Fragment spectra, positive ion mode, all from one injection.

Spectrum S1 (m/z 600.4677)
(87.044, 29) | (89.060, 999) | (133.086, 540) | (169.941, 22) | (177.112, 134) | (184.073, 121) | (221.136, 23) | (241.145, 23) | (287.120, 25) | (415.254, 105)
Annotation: [M+NH4]+ of C30H62O10; probably Polidocanol, CCCCCCCCCCCCOCCOCCOCCOCCOCCOCCOCCOCCOCCO or a near isomer. Class: Organooxygen compounds. Estimated probability 0.86. tR 6.8 min.
Structure candidates for C30H62O10 [M+NH4]+, most likely first: Polidocanol, CCCCCCCCCCCCOCCOCCOCCOCCOCCOCCOCCOCCOCCO 0.86; not listed 0.14
Annotated peaks: 89.060: C4H9O2+; 133.086: C6H13O3+; 177.112: C8H17O4+; 184.073: C9H12O4+•; 415.254: C18H39O10+

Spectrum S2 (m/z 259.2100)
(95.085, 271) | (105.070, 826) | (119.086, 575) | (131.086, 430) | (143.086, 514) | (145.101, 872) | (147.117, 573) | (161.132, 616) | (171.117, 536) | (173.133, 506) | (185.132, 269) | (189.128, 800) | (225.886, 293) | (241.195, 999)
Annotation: No annotation. tR 6.4 min.

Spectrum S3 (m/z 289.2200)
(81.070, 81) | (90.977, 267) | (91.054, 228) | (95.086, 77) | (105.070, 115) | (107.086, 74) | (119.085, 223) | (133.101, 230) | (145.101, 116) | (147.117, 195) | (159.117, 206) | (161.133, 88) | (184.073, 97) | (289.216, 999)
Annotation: By mass alone: 81.070 C6H9+. tR 6.2 min.

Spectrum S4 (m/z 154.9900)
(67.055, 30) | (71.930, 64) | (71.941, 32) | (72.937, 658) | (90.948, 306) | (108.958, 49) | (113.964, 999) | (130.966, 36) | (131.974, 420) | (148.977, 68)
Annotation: Reads as inorganic or metal-containing ion. Estimated probability 0.80. tR 6.6 min.

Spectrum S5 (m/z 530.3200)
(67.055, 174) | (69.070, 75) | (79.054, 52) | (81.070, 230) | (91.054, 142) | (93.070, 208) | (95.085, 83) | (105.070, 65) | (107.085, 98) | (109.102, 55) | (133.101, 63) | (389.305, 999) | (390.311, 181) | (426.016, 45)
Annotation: A weak lead: LPC 17:1 or its isomer PC O-17:1, C25H50NO7P, [M+Na]+. This scan alone may not settle the call. Estimated probability 0.63. tR 6.3 min.
Annotated peaks: 67.055: C5H7+; 69.070: C5H9+; 79.054: C6H7+; 81.070: C6H9+; 91.054: C7H7+; 93.070: C7H9+; 95.085: C7H11+; 105.070: C8H9+; 107.085: C8H11+; 109.102: C8H13+; 133.101: C10H13+

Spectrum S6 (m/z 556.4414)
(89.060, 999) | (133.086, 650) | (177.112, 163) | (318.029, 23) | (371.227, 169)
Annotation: [M+NH4]+ of C28H58O9; probably Octaethylene glycol monododecyl ether, CCCCCCCCCCCCOCCOCCOCCOCCOCCOCCOCCOCCO or a near isomer. Class: Organooxygen compounds. Estimated probability 0.75. tR 6.8 min.
Structure candidates for C28H58O9 [M+NH4]+, most likely first: Octaethylene glycol monododecyl ether, CCCCCCCCCCCCOCCOCCOCCOCCOCCOCCOCCOCCO 0.75; not listed 0.25
Annotated peaks: 89.060: C4H9O2+; 133.086: C6H13O3+; 177.112: C8H17O4+; 371.227: C16H35O9+

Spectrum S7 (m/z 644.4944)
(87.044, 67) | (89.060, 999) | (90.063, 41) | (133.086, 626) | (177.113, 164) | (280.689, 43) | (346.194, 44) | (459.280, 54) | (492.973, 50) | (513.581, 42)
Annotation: Ion C32H70NO11+, likely [M+NH4]+ of C32H66O11; structure open. Class: Organooxygen compounds. Estimated probability 0.88. tR 6.8 min.
Structure candidates for C32H66O11 [M+NH4]+, most likely first: CCCCCCCCCCCCOCCOCCOCCOCCOCCOCCOCCOCCOCCOCCO 0.37; CC(C)CC(C)CC(CC(C)C)OCCOCCOCCOCCOCCOCCOCCOCCOCCOCCO 0.06; CCCCCCCCCCC(C)OCCOCCOCCOCCOCCOCCOCCOCCOCCOCCO (in silico) 0.04; not listed 0.53
Annotated peaks: 87.044: C4H7O2+; 89.060: C4H9O2+; 133.086: C6H13O3+; 177.113: C8H17O4+; 459.280: C20H43O11+

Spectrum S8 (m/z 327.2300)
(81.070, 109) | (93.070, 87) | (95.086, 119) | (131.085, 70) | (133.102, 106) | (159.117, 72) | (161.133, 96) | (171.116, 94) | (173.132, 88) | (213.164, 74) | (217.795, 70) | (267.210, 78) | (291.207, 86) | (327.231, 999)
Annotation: Ion C20H32NaO2+, likely [M+Na]+ of C20H32O2; structure open. Estimated probability 0.82. tR 6.4 min.
Annotated peaks: 81.070: C6H9+; 93.070: C7H9+; 95.086: C7H11+; 131.085: C10H11+; 133.102: C10H13+; 159.117: C12H15+; 161.133: C12H17+; 171.116: C13H15+; 173.132: C13H17+; 213.164: C16H21+; 267.210: C20H27+ loss of H5NaO2; 327.231: precursor

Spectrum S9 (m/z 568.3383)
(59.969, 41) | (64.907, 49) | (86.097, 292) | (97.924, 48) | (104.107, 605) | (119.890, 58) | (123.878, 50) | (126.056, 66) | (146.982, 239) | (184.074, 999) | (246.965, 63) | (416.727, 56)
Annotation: Probably LPC 22:6, C30H50NO7P, as [M+H]+. This scan alone may not settle the call. Estimated probability 0.79. tR 6.4 min.
Annotated peaks: 86.097: C5H12N+; 104.107: C5H14NO+; 184.074: C5H15NO4P+

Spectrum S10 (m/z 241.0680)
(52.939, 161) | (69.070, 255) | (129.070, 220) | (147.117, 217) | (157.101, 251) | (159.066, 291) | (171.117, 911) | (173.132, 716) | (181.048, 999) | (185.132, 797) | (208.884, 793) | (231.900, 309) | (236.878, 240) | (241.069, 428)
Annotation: Composition C9H14NaO6+; not identified further. This scan alone may not settle the call. tR 6.6 min.

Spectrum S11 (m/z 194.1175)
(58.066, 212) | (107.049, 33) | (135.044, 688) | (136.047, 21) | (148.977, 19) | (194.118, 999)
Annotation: Tentatively (4-carboxyphenyl)methyl-trimethylazanium, C[N+](C)(C)Cc1ccc(C(=O)O)cc1 (C11H16NO2, [M]+). Estimated probability 0.58. tR 6.7 min.
Structure candidates for C11H16NO2 [M]+, most likely first: (4-carboxyphenyl)methyl-trimethylazanium, C[N+](C)(C)Cc1ccc(C(=O)O)cc1 0.58; (3-carboxyphenyl)methyl-trimethylazanium, C[N+](C)(C)Cc1cccc(C(=O)O)c1 0.06; not listed 0.36
Annotated peaks: 58.066: C3H8N+; 107.049: C7H7O+ loss of C4H9NO; 135.044: C8H7O2+ loss of C3H9N; 194.118: precursor

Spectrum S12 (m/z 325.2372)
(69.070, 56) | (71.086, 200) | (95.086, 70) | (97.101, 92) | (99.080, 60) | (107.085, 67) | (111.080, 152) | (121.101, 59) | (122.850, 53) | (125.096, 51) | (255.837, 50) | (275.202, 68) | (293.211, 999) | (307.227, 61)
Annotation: A weak lead: FA 18:3;O2 methyl ester, C19H32O4, [M+H]+. Estimated probability 0.65. tR 6.7 min.
Annotated peaks: 69.070: C5H9+; 71.086: C5H11+; 95.086: C7H11+; 97.101: C7H13+; 99.080: C6H11O+; 107.085: C8H11+; 111.080: C7H11O+; 121.101: C9H13+; 125.096: C8H13O+; 275.202: C18H27O2+ loss of CH6O2; 293.211: C18H29O3+ loss of CH4O; 307.227: C19H31O3+ loss of H2O

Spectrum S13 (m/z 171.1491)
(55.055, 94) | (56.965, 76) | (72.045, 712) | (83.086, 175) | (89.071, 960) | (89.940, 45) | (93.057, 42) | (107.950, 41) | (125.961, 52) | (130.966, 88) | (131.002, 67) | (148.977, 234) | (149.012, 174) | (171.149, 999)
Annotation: Tentatively 3-Cyclohexyl-1,1-dimethylurea, CN(C)C(=O)NC1CCCCC1 (C9H18N2O, [M+H]+). Estimated probability 0.57. tR 7.1 min.
Structure candidates for C9H18N2O [M+H]+, most likely first: 3-Cyclohexyl-1,1-dimethylurea, CN(C)C(=O)NC1CCCCC1 0.57; not listed 0.43
Annotated peaks: 55.055: C4H7+; 72.045: C3H6NO+ loss of C6H13N; 83.086: C6H11+ loss of C3H8N2O; 89.071: C3H9N2O+ loss of C6H10; 171.149: precursor

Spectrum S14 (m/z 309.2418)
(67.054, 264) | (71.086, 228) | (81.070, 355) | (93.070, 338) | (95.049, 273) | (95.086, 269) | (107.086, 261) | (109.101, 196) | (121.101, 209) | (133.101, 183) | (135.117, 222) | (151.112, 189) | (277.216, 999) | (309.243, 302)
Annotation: Probably FA 18:3;O methyl ester, C19H32O3, as [M+H]+. Estimated probability 0.74. tR 6.5 min.
Annotated peaks: 67.054: C5H7+; 71.086: C5H11+; 81.070: C6H9+; 93.070: C7H9+; 95.049: C6H7O+; 95.086: C7H11+; 107.086: C8H11+; 109.101: C8H13+; 121.101: C9H13+; 133.101: C10H13+; 135.117: C10H15+; 151.112: C10H15O+; 277.216: C18H29O2+ loss of CH4O; 309.243: precursor

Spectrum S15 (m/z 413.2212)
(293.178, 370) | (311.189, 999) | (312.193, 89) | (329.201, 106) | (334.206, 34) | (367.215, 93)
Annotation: Candidate ion formulas, none certain: C19H33N4O4S+ (93% of fragment height). Top candidate: [M+H]+ of C19H32N4O4S. Under C19H33N4O4S+: fragment formulas: 367.215 C18H31N4O2S+, 329.201 C15H29N4O2S+, 311.189 C15H27N4OS+. tR 6.9 min.

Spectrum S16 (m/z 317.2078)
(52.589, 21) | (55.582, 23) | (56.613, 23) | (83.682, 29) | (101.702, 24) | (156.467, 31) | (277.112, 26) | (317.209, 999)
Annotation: Ion formula probably C18H30NaO3+. This ion alone may not settle the call. tR 6.4 min.

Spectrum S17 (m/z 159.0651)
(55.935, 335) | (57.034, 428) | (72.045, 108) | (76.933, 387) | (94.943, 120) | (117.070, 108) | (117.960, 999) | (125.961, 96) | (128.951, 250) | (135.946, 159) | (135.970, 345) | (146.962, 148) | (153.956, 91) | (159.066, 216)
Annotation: Ion formula probably C7H11O4+. This scan alone may not settle the call. Much of the strong signal is not assigned to this ion. tR 6.7 min.

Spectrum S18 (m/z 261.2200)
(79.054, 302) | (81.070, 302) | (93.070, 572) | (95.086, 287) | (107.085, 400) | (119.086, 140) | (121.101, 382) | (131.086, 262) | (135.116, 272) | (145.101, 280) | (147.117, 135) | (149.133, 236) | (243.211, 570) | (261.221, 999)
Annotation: A weak lead: FA 18:3, C18H30O2, [M+H-H2O]+. Estimated probability 0.53. tR 6.2 min.
Annotated peaks: 79.054: C6H7+; 81.070: C6H9+; 93.070: C7H9+; 95.086: C7H11+; 107.085: C8H11+; 119.086: C9H11+; 121.101: C9H13+; 131.086: C10H11+; 135.116: C10H15+; 145.101: C11H13+; 147.117: C11H15+; 149.133: C11H17+; 243.211: C18H27+ loss of H2O; 261.221: precursor

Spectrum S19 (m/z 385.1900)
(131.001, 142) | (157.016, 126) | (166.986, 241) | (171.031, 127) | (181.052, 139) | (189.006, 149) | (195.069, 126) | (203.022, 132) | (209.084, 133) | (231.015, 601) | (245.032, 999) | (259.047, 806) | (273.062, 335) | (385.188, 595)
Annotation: Reads as metal adduct ion. Estimated probability 0.84. tR 7.0 min.

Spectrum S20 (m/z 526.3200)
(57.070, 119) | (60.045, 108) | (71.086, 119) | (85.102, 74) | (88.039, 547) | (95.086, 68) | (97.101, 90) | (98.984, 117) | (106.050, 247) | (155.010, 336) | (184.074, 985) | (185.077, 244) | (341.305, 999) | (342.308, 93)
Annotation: By mass alone: 106.050 C3H8NO3+, 97.101 C7H13+, 95.086 C7H11+, 88.039 C3H6NO2+, 85.102 C6H13+, 71.086 C5H11+, 60.045 C2H6NO+, 57.070 C4H9+. tR 6.7 min.

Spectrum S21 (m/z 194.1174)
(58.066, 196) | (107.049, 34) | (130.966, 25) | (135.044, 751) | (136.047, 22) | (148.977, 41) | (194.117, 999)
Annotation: Tentatively (4-carboxyphenyl)methyl-trimethylazanium, C[N+](C)(C)Cc1ccc(C(=O)O)cc1 (C11H16NO2, [M]+). Estimated probability 0.58. tR 6.2 min.
Structure candidates for C11H16NO2 [M]+, most likely first: (4-carboxyphenyl)methyl-trimethylazanium, C[N+](C)(C)Cc1ccc(C(=O)O)cc1 0.58; (3-carboxyphenyl)methyl-trimethylazanium, C[N+](C)(C)Cc1cccc(C(=O)O)c1 0.06; not listed 0.36
Annotated peaks: 58.066: C3H8N+; 107.049: C7H7O+ loss of C4H9NO; 135.044: C8H7O2+ loss of C3H9N; 194.117: precursor

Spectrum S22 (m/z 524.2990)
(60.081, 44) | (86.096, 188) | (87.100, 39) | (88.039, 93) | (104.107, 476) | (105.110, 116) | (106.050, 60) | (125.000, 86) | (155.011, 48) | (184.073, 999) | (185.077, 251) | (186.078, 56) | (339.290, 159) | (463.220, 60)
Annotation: Probably LPS 18:1, C24H46NO9P, as [M+H]+. Estimated probability 0.89. tR 6.3 min.
Annotated peaks: 60.081: C3H10N+; 86.096: C5H12N+; 88.039: C3H6NO2+; 104.107: C5H14NO+; 106.050: C3H8NO3+; 125.000: C2H6O4P+; 155.011: C3H8O5P+; 184.073: C5H15NO4P+; 339.290: C21H39O3+

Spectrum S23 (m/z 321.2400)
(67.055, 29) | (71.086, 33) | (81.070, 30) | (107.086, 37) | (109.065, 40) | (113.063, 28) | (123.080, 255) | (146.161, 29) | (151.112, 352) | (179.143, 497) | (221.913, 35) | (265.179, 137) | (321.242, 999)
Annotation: Ion formula probably C18H34NaO3+. This ion alone may not settle the call. Estimated probability 0.77. tR 6.3 min.
Annotated peaks: 67.055: C5H7+; 71.086: C5H11+; 81.070: C6H9+; 107.086: C8H11+; 109.065: C7H9O+; 123.080: C8H11O+; 151.112: C10H15O+; 179.143: C12H19O+; 321.242: precursor

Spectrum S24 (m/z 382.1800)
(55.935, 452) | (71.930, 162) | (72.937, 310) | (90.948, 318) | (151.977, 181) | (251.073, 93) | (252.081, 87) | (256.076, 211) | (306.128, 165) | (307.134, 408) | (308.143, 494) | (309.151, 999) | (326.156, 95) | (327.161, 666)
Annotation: Probably not a sample metabolite as such: iron adduct ion, FeC16H37NO3Cl+. Estimated probability 0.69. tR 7.0 min.

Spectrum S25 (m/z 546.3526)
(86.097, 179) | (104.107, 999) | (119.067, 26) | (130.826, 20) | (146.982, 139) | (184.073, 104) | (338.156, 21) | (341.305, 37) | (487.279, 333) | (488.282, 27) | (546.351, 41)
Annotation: Ion C26H54NNaO7P+, likely [M+Na]+ of C26H54NO7P; structure open. Class: Glycerophospholipids. Estimated probability 0.97. tR 6.9 min.
Annotated peaks: 86.097: C5H12N+; 104.107: C5H14NO+; 146.982: C2H5NaO4P+; 487.279: C23H45NaO7P+ loss of C3H9N; 546.351: precursor

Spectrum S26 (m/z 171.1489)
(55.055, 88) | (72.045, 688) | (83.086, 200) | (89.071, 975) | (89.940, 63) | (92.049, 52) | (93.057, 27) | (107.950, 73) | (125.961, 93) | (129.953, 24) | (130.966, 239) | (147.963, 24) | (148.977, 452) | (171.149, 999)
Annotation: Tentatively 3-Cyclohexyl-1,1-dimethylurea, CN(C)C(=O)NC1CCCCC1 or a related isomer (C9H18N2O, [M+H]+). Estimated probability 0.64. tR 6.6 min.
Structure candidates for C9H18N2O [M+H]+, most likely first: 3-Cyclohexyl-1,1-dimethylurea, CN(C)C(=O)NC1CCCCC1 0.35; not listed 0.65
Annotated peaks: 55.055: C4H7+; 72.045: C3H6NO+ loss of C6H13N; 83.086: C6H11+ loss of C3H8N2O; 89.071: C3H9N2O+ loss of C6H10; 92.049: C6H6N+ loss of C3H13NO; 171.149: precursor

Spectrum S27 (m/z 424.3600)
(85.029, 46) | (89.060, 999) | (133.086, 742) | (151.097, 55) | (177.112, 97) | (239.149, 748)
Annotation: By mass alone: 151.097 C6H15O4+, 133.086 C6H13O3+, 89.060 C4H9O2+. tR 6.9 min.

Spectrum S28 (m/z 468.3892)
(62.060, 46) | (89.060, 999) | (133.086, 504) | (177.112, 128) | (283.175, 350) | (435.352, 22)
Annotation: Ion C24H54NO7+, likely [M+NH4]+ of C24H50O7; structure open. Class: Organooxygen compounds. Estimated probability 0.89. tR 6.9 min.
Structure candidates for C24H50O7 [M+NH4]+, most likely first: Hexaethylene glycol monododecyl ether, CCCCCCCCCCCCOCCOCCOCCOCCOCCOCCO 0.15; CCCCCCCCCCC(C)OCCOCCOCCOCCOCCOCCO (in silico) 0.05; CCCCCCCC(CCCC)OCCOCCOCCOCCOCCOCCO 0.04; not listed 0.76
Annotated peaks: 283.175: C12H27O7+

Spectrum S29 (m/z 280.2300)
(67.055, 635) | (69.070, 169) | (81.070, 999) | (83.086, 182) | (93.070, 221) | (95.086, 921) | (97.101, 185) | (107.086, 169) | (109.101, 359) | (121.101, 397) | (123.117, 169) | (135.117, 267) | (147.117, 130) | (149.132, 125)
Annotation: By mass alone: 69.070 C5H9+, 67.055 C5H7+. tR 6.4 min.

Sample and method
Organism: Mus musculus
Instrument: Q Exactive
Preparation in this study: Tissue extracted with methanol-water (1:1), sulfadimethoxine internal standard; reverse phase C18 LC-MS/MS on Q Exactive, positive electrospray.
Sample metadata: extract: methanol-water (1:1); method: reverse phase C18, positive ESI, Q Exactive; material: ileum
Data set: ABX 3D Mouse Plates 1-16
